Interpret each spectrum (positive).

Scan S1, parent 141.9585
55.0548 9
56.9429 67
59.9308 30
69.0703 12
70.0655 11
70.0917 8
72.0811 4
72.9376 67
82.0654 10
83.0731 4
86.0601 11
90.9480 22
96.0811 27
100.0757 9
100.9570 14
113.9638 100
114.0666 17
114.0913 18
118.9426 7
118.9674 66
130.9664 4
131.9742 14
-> Reads as inorganic or metal-containing ion. Confidence 0.80. RT 57.7 min.

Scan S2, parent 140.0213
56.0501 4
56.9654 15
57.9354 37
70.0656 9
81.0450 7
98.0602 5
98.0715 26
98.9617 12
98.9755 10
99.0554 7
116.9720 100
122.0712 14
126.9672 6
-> Not annotated. RT 57.8 min.

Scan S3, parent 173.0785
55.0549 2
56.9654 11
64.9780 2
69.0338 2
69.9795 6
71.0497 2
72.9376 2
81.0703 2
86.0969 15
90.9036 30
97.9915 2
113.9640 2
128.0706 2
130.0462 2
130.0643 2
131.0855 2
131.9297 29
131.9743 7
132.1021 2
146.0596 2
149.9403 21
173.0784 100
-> Low-mass fragments fit 128.0706 C6H10NO2+. RT 57.8 min.

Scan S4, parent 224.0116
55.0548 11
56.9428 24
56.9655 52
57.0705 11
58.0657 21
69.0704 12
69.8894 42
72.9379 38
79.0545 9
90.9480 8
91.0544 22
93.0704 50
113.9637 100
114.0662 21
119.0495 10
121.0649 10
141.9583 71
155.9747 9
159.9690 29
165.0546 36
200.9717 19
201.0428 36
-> Reads as iron adduct ion (FeC7H10N3O2+). Confidence 0.94. RT 57.8 min.

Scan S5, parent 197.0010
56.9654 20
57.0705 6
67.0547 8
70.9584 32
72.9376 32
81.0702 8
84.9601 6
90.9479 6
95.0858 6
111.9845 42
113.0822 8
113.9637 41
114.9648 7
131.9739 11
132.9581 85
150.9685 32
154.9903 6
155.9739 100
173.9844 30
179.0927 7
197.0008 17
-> Reads as inorganic or metal-containing ion. Confidence 0.80. RT 57.8 min.

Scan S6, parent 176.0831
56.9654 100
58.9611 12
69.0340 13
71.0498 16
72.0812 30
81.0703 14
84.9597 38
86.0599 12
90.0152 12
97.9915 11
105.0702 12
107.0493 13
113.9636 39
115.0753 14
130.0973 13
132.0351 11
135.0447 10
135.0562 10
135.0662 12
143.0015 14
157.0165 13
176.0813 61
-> Low-mass fragments fit 130.0973 C5H12N3O+, 107.0493 C7H7O+, 105.0702 C8H9+, 86.0599 C4H8NO+, 81.0703 C6H9+, 72.0812 C4H10N+, 69.0340 C4H5O+. RT 57.9 min.

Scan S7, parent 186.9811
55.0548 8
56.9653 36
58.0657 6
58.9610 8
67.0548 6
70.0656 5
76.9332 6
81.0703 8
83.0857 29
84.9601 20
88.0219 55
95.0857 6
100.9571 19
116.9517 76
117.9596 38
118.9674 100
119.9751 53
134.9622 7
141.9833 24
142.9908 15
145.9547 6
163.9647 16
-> Reads as inorganic or metal-containing ion. Confidence 0.80. RT 58.0 min.

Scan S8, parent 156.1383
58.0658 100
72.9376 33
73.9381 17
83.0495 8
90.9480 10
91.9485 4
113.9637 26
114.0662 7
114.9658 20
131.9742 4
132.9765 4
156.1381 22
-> [M+H]+ of C9H17NO, probably Triacetonamine, CC1(C)CC(=O)CC(C)(C)N1. RT 58.0 min.

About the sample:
Instrument: Q Exactive Plus
Study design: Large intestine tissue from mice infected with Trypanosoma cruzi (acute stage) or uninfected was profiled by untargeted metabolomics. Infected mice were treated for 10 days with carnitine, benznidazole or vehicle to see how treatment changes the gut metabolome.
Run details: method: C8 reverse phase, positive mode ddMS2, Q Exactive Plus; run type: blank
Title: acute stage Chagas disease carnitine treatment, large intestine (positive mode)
